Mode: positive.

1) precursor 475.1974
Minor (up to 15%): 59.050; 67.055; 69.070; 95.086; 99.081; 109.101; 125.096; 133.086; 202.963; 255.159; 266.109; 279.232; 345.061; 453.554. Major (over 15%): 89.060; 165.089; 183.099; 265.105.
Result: C20H36NaO9S+; most likely C20H36O9S as [M+Na]+. No structure assigned. Class: Fatty Acyls. Retention time: 268 s.
Peak formulas, by exact mass: 345.061 = C12H18NaO8S+; 279.232 = C18H31O2+; 265.105 = C12H18NaO5+; 255.159 = C14H23O4+; 202.963 = C4H4NaO6S+; 183.099 = C8H16NaO3+; 165.089 = C8H14NaO2+; 133.086 = C6H13O3+; 125.096 = C8H13O+; 109.101 = C8H13+; 99.081 = C6H11O+; 95.086 = C7H11+; 89.060 = C4H9O2+; 69.070 = C5H9+; 67.055 = C5H7+; 59.050 = C3H7O+

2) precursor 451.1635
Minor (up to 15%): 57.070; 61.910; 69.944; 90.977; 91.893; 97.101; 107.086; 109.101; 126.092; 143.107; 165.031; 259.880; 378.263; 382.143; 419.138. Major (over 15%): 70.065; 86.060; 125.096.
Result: Ion formula probably C22H28ClN2O6+. Retention time: 271 s.
Peak formulas, by exact mass: 419.138 = C21H24ClN2O5+; 382.143 = C19H25ClNO5+; 143.107 = C8H15O2+; 126.092 = C7H12NO+; 125.096 = C8H13O+; 109.101 = C8H13+; 107.086 = C8H11+; 97.101 = C7H13+; 86.060 = C4H8NO+; 70.065 = C4H8N+; 57.070 = C4H9+
Ranked candidates for C22H27ClN2O6 [M+H]+: 10% N-acetylamlodipine, CCOC(=O)C1=C(COCCNC(C)=O)NC(C)=C(C(=O)OC)C1c1ccccc1Cl; 9% CCOC(=O)C1=C(COCCNC(C)=O)NC(C)=C(C(=O)OC)C1c1ccc(Cl)cc1 (in silico); 81% other

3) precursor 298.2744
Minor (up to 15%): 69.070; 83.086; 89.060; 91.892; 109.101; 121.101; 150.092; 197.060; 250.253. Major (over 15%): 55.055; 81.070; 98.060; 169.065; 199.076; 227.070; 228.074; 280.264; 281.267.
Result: Composition C18H36NO2+; not identified further. This scan alone may not settle the call. Retention time: 280 s.
Peak formulas, by exact mass: 280.264 = C18H34NO+; 250.253 = C17H32N+; 121.101 = C9H13+; 109.101 = C8H13+; 98.060 = C5H8NO+; 83.086 = C6H11+; 81.070 = C6H9+; 69.070 = C5H9+; 55.055 = C4H7+

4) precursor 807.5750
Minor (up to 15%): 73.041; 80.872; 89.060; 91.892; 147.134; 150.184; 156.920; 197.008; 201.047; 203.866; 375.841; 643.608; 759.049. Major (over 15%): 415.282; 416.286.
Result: Composition C48H80NaO8+; not identified further. This scan alone may not settle the call. Retention time: 299 s.
Peak formulas, by exact mass: 415.282 = C24H40NaO4+; 197.008 = C8H5O6+

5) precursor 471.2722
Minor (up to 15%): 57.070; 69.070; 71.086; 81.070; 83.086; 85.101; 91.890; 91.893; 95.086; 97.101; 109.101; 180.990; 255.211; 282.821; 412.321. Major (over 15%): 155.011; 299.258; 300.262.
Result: Probably LPG 15:0, C21H43O9P, as [M+H]+. Retention time: 311 s.
Peak formulas, by exact mass: 299.258 = C18H35O3+; 255.211 = C19H27+; 180.990 = C4H6O6P+; 155.011 = C3H8O5P+; 109.101 = C8H13+; 97.101 = C7H13+; 95.086 = C7H11+; 85.101 = C6H13+; 83.086 = C6H11+; 81.070 = C6H9+; 71.086 = C5H11+; 69.070 = C5H9+; 57.070 = C4H9+

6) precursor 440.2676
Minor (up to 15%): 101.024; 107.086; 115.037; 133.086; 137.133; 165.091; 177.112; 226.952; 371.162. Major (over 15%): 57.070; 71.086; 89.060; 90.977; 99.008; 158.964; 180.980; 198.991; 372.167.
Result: Tentatively Docusate, CCCCC(CC)COC(=O)CC(C(=O)OCC(CC)CCCC)S(=O)(=O)O (C20H38O7S, [M+NH4]+). Retention time: 350 s.
Peak formulas, by exact mass: 198.991 = C4H7O7S+; 180.980 = C4H5O6S+; 177.112 = C8H17O4+; 165.091 = C10H13O2+; 137.133 = C10H17+; 133.086 = C6H13O3+; 107.086 = C8H11+; 101.024 = C4H5O3+; 99.008 = C4H3O3+; 89.060 = C4H9O2+; 71.086 = C5H11+; 57.070 = C4H9+
Ranked candidates for C20H38O7S [M+NH4]+: 55% Docusate, CCCCC(CC)COC(=O)CC(C(=O)OCC(CC)CCCC)S(=O)(=O)O; 12% 1,4-di(octan-3-yloxy)-1,4-dioxobutane-2-sulfonic acid, CCCCCC(CC)OC(=O)CC(C(=O)OC(CC)CCCCC)S(=O)(=O)O; 6% 1,4-di(octan-2-yloxy)-1,4-dioxobutane-2-sulfonic acid, CCCCCCC(C)OC(=O)CC(C(=O)OC(C)CCCCCC)S(=O)(=O)O; 4% 1,4-bis(6-methylheptoxy)-1,4-dioxobutane-2-sulfonic acid, CC(C)CCCCCOC(=O)CC(C(=O)OCCCCCC(C)C)S(=O)(=O)O; 4% CC(COC(=O)CC(C(=O)OCC(C)CC(C)(C)C)S(=O)(=O)O)CC(C)(C)C; 19% other

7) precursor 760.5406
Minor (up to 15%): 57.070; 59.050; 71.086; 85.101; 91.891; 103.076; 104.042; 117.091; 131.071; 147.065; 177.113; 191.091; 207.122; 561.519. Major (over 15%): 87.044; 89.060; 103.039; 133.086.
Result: Tentatively CCCCCCCCCCCCCOCCOCCOCCOCCOCCOCCOCCOCCOCCOCCOCCOCC(=O)O or a related isomer (C37H74O14, [M+NH4]+). Class: Carboxylic acids and derivatives. Retention time: 369 s.
Peak formulas, by exact mass: 177.113 = C8H17O4+; 147.065 = C6H11O4+; 133.086 = C6H13O3+; 131.071 = C6H11O3+; 117.091 = C6H13O2+; 103.076 = C5H11O2+; 103.039 = C4H7O3+; 89.060 = C4H9O2+; 87.044 = C4H7O2+; 85.101 = C6H13+; 71.086 = C5H11+; 59.050 = C3H7O+; 57.070 = C4H9+
Ranked candidates for C37H74O14 [M+NH4]+: 56% CCCCCCCCCCCCCOCCOCCOCCOCCOCCOCCOCCOCCOCCOCCOCCOCC(=O)O; 44% other

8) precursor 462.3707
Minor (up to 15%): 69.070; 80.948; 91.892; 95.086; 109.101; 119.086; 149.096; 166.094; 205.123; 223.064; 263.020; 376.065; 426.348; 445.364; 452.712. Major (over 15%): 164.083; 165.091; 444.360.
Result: Losses from the precursor: H2O to 444.360. Ranked ion formulas (unconfirmed): C25H53NO4P+ 0.62; C27H48N3O3+ 0.36. The first would be C25H52NO4P as [M+H]+. Assuming C25H53NO4P+: fragment formulas: 444.360 C25H51NO3P+, 149.096 C10H13O+, 119.086 C9H11+, 109.101 C8H13+, 95.086 C7H11+. Retention time: 399 s.

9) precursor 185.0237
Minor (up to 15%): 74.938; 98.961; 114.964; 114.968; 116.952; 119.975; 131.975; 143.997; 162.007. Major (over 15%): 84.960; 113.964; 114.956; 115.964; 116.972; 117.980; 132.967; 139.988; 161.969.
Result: Reads as inorganic or metal-containing ion. Retention time: 515 s.

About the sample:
Source: Homo sapiens
MS platform: Q Exactive
Study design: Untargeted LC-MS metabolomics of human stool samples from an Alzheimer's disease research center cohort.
Sample metadata: material: stool
Data set: U19 Stanford ADRC Samples
Keywords: metabolomics, stool samples
Repository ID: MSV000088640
